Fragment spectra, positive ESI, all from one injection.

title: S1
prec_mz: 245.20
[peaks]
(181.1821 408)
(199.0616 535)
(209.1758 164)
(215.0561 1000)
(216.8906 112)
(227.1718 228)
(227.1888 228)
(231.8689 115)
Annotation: Reads as inorganic or metal-containing ion. This scan alone may not settle the call. Confidence 0.78. RT = 15.4 min

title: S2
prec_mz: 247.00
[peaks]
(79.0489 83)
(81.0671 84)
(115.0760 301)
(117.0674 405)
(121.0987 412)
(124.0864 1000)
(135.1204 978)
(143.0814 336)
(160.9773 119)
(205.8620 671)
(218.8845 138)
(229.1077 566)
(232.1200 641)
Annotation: Reads as inorganic or metal-containing ion. This scan alone may not settle the call. Confidence 0.78. RT = 15.4 min

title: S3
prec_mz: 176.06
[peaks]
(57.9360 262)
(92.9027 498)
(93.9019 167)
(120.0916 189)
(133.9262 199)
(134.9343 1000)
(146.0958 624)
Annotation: Reads as inorganic or metal-containing ion. This scan alone may not settle the call. Confidence 0.78. RT = 15.4 min

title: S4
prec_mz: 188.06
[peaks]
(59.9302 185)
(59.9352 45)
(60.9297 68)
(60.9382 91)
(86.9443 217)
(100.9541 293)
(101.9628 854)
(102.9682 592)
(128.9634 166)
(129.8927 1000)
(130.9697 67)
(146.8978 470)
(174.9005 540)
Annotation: Reads as inorganic or metal-containing ion. Confidence 0.80. RT = 15.4 min

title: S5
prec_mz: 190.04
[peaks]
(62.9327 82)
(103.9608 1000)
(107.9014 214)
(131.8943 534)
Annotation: Reads as inorganic or metal-containing ion. This scan alone may not settle the call. Confidence 0.78. RT = 15.4 min

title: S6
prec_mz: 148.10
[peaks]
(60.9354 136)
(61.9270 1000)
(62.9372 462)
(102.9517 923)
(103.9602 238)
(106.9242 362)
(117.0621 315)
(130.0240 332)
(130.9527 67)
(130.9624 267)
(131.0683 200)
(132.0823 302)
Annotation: Reads as inorganic or metal-containing ion. Confidence 0.80. RT = 15.4 min

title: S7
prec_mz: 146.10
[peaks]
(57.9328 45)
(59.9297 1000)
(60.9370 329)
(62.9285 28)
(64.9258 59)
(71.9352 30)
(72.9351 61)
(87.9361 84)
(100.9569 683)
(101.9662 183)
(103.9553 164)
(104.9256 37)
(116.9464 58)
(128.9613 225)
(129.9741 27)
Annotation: Reads as inorganic or metal-containing ion. Confidence 0.80. RT = 15.4 min

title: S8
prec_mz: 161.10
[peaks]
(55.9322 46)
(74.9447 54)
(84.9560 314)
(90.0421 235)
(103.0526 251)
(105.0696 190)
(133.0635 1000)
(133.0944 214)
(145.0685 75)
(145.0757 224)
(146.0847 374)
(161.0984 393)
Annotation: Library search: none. No confident formula. RT = 15.4 min

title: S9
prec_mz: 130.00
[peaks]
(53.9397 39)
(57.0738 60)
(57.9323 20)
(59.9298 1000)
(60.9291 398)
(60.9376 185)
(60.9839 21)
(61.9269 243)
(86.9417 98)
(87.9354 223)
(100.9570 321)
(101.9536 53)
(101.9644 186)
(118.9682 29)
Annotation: Reads as inorganic or metal-containing ion. Confidence 0.80. RT = 15.4 min

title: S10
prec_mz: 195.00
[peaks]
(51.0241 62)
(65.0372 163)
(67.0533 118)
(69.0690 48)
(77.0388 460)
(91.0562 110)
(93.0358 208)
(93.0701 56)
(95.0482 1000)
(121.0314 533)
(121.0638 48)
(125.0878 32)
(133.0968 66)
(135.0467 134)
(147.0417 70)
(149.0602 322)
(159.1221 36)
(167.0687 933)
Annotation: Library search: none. No confident formula. RT = 15.4 min

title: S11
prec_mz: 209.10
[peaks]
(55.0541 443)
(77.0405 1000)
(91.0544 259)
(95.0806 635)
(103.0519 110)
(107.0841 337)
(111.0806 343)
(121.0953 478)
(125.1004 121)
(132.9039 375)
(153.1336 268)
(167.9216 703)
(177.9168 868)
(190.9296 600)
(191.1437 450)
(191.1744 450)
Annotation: Reads as inorganic or metal-containing ion. This scan alone may not settle the call. Confidence 0.78. RT = 15.4 min

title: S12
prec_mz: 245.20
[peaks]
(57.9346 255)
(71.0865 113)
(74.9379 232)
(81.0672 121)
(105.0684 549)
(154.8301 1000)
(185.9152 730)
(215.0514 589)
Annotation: Reads as inorganic or metal-containing ion. This scan alone may not settle the call. Confidence 0.78. RT = 15.4 min

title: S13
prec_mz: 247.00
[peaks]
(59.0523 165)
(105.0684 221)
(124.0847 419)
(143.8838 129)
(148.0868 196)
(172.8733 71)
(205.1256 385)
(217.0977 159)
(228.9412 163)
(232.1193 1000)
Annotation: Reads as inorganic or metal-containing ion. This scan alone may not settle the call. Confidence 0.78. RT = 15.4 min

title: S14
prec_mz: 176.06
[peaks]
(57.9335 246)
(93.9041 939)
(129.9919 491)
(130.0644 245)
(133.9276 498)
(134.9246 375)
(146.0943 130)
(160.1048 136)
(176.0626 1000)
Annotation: Reads as inorganic or metal-containing ion. This scan alone may not settle the call. Confidence 0.78. RT = 15.4 min

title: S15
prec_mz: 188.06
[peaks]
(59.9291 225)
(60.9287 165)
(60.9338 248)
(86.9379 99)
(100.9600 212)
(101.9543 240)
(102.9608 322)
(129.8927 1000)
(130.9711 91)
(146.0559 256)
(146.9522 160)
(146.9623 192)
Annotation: Reads as inorganic or metal-containing ion. This scan alone may not settle the call. Confidence 0.78. RT = 15.4 min

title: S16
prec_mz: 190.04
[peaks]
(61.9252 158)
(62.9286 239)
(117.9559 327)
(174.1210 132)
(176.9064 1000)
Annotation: Reads as inorganic or metal-containing ion. This scan alone may not settle the call. Confidence 0.78. RT = 15.4 min

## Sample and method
Organism or sample type: Mus musculus
Instrument: ABI Sciex 5600 TripleTOF
Treatment: PCB126
Genotype: wild type
Material: serum
This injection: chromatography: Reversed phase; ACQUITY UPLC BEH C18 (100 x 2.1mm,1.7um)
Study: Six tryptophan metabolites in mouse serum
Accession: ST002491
